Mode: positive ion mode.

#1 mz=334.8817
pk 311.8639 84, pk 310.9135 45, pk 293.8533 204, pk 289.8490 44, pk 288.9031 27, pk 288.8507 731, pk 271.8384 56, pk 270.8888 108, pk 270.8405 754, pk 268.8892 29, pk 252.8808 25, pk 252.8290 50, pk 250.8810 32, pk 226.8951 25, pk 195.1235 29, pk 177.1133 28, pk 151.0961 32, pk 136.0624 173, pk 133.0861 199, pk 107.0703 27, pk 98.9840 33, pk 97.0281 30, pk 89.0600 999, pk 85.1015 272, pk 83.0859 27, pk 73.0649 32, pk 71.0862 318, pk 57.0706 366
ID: Low-mass fragments fit 133.0861 C6H13O3+, 89.0600 C4H9O2+, 85.1015 C6H13+, 71.0862 C5H11+, 57.0706 C4H9+. Often a marker: 133.0861 (polyethylene glycol unit), 89.0600 (polyethylene glycol unit); isomers are possible. Formula: undetermined. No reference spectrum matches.

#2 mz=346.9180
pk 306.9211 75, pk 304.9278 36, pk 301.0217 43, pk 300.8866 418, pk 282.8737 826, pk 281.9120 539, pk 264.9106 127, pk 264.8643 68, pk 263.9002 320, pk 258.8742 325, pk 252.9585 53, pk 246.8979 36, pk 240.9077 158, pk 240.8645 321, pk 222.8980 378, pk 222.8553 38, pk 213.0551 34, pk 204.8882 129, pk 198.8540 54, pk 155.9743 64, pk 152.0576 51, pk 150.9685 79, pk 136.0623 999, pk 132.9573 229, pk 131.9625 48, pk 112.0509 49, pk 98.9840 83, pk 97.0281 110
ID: Likely inorganic or metal-containing ion.

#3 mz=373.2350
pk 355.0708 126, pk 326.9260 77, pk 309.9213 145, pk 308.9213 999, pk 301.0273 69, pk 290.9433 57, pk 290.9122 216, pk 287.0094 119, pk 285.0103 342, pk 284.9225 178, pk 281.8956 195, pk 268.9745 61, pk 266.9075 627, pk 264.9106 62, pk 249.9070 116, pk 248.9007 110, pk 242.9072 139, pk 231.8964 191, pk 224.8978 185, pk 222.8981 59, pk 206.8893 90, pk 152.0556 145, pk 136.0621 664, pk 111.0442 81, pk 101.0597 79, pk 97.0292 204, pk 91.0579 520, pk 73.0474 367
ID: Ion formula C18H38KO5+; adduct and structure open. This ion alone may not settle the call. Some main peaks are unassigned, so the spectrum may be mixed.

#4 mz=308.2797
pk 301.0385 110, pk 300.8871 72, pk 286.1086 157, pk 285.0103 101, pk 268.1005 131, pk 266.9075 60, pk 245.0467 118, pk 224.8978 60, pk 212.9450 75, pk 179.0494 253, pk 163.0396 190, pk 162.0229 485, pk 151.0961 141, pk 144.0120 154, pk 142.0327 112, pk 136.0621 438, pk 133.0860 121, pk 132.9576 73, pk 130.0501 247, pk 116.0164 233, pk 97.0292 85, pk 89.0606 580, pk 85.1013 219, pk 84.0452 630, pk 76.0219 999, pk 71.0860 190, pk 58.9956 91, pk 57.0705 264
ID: Best ion formula, uncertain: C16H38NO4+. Some main peaks are unassigned, so the spectrum may be mixed.

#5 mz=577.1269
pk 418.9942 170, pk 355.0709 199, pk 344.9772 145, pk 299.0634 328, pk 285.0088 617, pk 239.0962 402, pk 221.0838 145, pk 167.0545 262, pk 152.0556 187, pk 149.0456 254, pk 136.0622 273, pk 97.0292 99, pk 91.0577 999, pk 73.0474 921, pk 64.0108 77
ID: Likely siloxane background ion.

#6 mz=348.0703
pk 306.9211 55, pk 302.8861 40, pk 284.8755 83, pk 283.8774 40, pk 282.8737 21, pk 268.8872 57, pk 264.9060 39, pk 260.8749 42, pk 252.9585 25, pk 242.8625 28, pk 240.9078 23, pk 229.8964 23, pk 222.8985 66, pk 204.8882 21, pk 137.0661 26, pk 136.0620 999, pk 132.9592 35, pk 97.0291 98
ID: Low-mass fragments fit 136.0620 C5H6N5+, 97.0291 C5H5O2+. Often a marker: 136.0620 (protonated adenine); isomers are possible. Formula candidates: C10H15N5O7P+, score 0.10. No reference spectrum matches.

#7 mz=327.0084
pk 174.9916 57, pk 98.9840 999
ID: Best ion formula, uncertain: C9H19Cl3O4P+. Likely class: Organic phosphoric acids and derivatives.
Candidates for C9H18Cl3O4P [M+H]+, with the chance of each: Tris(1-chloro-2-propyl)phosphate, CC(CCl)OP(=O)(OC(C)CCl)OC(C)CCl (0.30); Tris(2-chloropropyl) phosphate, CC(Cl)COP(=O)(OCC(C)Cl)OCC(C)Cl (0.04); not listed (0.66)

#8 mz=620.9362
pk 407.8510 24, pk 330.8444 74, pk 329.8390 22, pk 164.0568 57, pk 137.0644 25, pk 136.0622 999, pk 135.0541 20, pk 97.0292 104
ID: Low-mass fragments fit 136.0622 C5H6N5+, 97.0292 C5H5O2+. Often a marker: 136.0622 (protonated adenine); isomers are possible. Formula: undetermined. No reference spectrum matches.

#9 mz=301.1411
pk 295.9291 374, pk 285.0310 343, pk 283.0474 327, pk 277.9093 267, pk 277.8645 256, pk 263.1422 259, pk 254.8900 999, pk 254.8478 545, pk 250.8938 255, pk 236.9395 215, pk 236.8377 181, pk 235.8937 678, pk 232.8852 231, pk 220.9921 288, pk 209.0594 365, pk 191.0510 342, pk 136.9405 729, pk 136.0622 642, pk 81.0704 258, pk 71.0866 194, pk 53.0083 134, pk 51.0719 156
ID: Low-mass fragments fit 136.0622 C5H6N5+, 81.0704 C6H9+. Often a marker: 136.0622 (protonated adenine); isomers are possible. Formula: undetermined. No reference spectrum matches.

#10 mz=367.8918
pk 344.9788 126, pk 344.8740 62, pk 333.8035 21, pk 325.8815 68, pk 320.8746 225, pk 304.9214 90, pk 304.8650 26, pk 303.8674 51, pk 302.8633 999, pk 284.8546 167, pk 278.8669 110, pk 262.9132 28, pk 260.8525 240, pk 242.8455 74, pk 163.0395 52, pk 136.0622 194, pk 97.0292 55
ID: Likely inorganic or metal-containing ion.

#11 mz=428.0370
pk 359.0236 72, pk 348.0725 34, pk 203.1271 20, pk 167.0539 41, pk 149.0456 31, pk 137.0661 29, pk 136.0620 999 C5H6N5+, pk 97.0290 55 C5H5O2+, pk 91.0578 85, pk 73.0474 78
ID: Likely Adenosine 5'-diphosphate, Nc1ncnc2c1ncn2C1OC(COP(=O)(O)OP(=O)(O)O)C(O)C1O or a close isomer (C10H15N5O10P2, [M+H]+). Likely class: Purine nucleotides.
Candidates for C10H15N5O10P2 [M+H]+, with the chance of each: Adenosine 3',5'-diphosphate, Nc1ncnc2c1ncn2C1OC(COP(=O)(O)O)C(OP(=O)(O)O)C1O (0.23); Adenosine 5'-diphosphate, Nc1ncnc2c1ncn2C1OC(COP(=O)(O)OP(=O)(O)O)C(O)C1O (0.11); adenosine-2'-5'-diphosphate, Nc1ncnc2c1ncn2C1OC(COP(=O)(O)O)C(O)C1OP(=O)(O)O (0.05); Nc1ncnc2c1ncn2C1OC(COP(=O)(O)O)C(O)(P(=O)(O)O)C1O (0.05); not listed (0.56)

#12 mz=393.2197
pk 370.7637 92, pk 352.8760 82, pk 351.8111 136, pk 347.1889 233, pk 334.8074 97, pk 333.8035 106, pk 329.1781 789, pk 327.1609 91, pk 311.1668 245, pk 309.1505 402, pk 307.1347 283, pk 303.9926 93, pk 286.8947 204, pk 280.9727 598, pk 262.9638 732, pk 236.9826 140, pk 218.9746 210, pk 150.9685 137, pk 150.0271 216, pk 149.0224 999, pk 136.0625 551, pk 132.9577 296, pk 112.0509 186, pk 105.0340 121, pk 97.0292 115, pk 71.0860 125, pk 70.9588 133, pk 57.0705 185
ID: Low-mass fragments fit 136.0625 C5H6N5+, 112.0509 C4H6N3O+, 97.0292 C5H5O2+, 71.0860 C5H11+, 57.0705 C4H9+. Often a marker: 136.0625 (protonated adenine); isomers are possible. Formula: undetermined. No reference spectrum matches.

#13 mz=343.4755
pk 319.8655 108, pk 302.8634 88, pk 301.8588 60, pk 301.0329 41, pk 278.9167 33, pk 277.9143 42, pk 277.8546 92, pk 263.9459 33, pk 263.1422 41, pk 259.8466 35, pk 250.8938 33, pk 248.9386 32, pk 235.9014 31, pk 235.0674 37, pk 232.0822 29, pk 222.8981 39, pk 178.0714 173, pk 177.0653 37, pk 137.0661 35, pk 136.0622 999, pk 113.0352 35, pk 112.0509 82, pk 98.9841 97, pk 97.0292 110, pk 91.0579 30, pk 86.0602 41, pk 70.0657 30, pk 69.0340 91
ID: Low-mass fragments fit 136.0622 C5H6N5+, 112.0509 C4H6N3O+, 97.0292 C5H5O2+, 69.0340 C4H5O+. Often a marker: 136.0622 (protonated adenine); isomers are possible. Formula: undetermined. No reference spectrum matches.

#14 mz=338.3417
pk 338.3404 283 C22H44NO+ precursor, pk 296.9482 237, pk 278.9356 385, pk 274.9686 222, pk 272.9196 322, pk 149.1335 232 C11H17+, pk 136.0620 668, pk 135.1158 283, pk 127.0388 271, pk 125.0969 192 C8H13O+, pk 121.1008 219 C9H13+, pk 114.0914 240 C6H12NO+, pk 111.1170 360 C8H15+, pk 109.1017 220 C8H13+, pk 107.0858 241 C8H11+, pk 100.0767 302 C5H10NO+, pk 97.1019 822 C7H13+, pk 97.0651 203 C6H9O+, pk 97.0291 239, pk 95.0857 474 C7H11+, pk 93.0700 203 C7H9+, pk 85.1023 217 C6H13+, pk 83.0858 999 C6H11+, pk 81.0705 499 C6H9+, pk 71.0859 490 C5H11+, pk 69.0702 953 C5H9+, pk 57.0704 702 C4H9+, pk 55.0546 405 C4H7+
ID: A weak lead: FA 22:1 amide, C22H43NO, [M+H]+.

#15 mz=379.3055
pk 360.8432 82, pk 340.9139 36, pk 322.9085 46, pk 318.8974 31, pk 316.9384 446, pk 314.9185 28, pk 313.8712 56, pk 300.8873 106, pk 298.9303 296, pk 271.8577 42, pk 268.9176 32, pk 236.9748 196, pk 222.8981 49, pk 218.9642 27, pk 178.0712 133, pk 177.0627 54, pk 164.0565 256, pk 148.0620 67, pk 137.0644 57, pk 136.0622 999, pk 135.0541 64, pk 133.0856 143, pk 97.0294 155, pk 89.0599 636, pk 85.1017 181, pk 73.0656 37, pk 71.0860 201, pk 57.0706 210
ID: Best ion formula, uncertain: C20H43O6+. Some main peaks are unassigned, so the spectrum may be mixed.

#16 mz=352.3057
pk 328.8701 70, pk 310.8606 135, pk 301.0385 76, pk 286.8943 286, pk 270.8405 68, pk 268.8845 159, pk 231.0307 65, pk 196.0602 47, pk 195.1235 121 C8H19O5+, pk 152.0566 232, pk 136.0621 475, pk 133.0859 263, pk 112.0509 104, pk 107.0703 63 C4H11O3+, pk 97.0292 145 C5H5O2+, pk 95.0858 48 C7H11+, pk 89.0598 999, pk 85.1014 305 C6H13+, pk 83.0867 62 C6H11+, pk 71.9351 47, pk 71.0860 282 C5H11+, pk 69.8917 44, pk 69.0704 47 C5H9+, pk 57.0705 286 C4H9+
ID: [M+NH4]+ of C18H38O5; a weak lead is 2-[2-[2-(2-decoxyethoxy)ethoxy]ethoxy]ethanol, CCCCCCCCCCOCCOCCOCCOCCO or something close to it. Likely class: Organooxygen compounds.
Candidates for C18H38O5 [M+NH4]+, with the chance of each: 2-[2-[2-(2-decoxyethoxy)ethoxy]ethoxy]ethanol, CCCCCCCCCCOCCOCCOCCOCCO (0.41); 2-[2-[2-[2-(8-methylnonoxy)ethoxy]ethoxy]ethoxy]ethanol, CC(C)CCCCCCCOCCOCCOCCOCCO (0.07); 2-[2-[2-[2-(3-methylnonoxy)ethoxy]ethoxy]ethoxy]ethanol, CCCCCCC(C)CCOCCOCCOCCOCCO (0.06); not listed (0.46)

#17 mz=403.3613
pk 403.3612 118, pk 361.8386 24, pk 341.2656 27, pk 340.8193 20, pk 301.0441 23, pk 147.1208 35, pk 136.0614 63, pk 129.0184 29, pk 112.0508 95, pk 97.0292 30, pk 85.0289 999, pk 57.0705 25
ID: Low-mass fragments fit 112.0508 C4H6N3O+, 85.0289 C4H5O2+. Formula: undetermined. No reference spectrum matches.

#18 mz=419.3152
pk 360.8358 155, pk 335.8291 62, pk 312.8708 71, pk 301.0273 73, pk 150.0271 62, pk 149.0223 999, pk 136.0618 260, pk 128.1528 58, pk 123.9409 51, pk 97.0292 106 C5H5O2+, pk 85.1016 349 C6H13+, pk 85.0290 49 C4H5O2+, pk 71.0861 728 C5H11+, pk 57.0705 423 C4H9+
ID: Best ion formula, uncertain: C26H43O4+. The call may need more than this one scan.

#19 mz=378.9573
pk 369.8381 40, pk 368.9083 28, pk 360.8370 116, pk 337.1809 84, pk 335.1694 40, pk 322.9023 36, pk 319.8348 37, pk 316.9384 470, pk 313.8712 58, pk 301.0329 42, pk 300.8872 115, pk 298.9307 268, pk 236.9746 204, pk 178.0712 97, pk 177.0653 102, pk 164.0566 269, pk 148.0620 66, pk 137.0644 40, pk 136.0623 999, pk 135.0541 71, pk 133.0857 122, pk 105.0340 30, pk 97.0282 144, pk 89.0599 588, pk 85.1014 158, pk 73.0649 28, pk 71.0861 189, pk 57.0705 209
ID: Low-mass fragments fit 148.0620 C6H6N5+, 136.0623 C5H6N5+, 89.0599 C4H9O2+, 85.1014 C6H13+, 71.0861 C5H11+, 57.0705 C4H9+. Often a marker: 136.0623 (protonated adenine), 89.0599 (polyethylene glycol unit); isomers are possible. Formula: undetermined. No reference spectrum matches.

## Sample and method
Study organism: Rattus norvegicus
Instrument: Thermo Q Exactive HF-X Orbitrap
Method: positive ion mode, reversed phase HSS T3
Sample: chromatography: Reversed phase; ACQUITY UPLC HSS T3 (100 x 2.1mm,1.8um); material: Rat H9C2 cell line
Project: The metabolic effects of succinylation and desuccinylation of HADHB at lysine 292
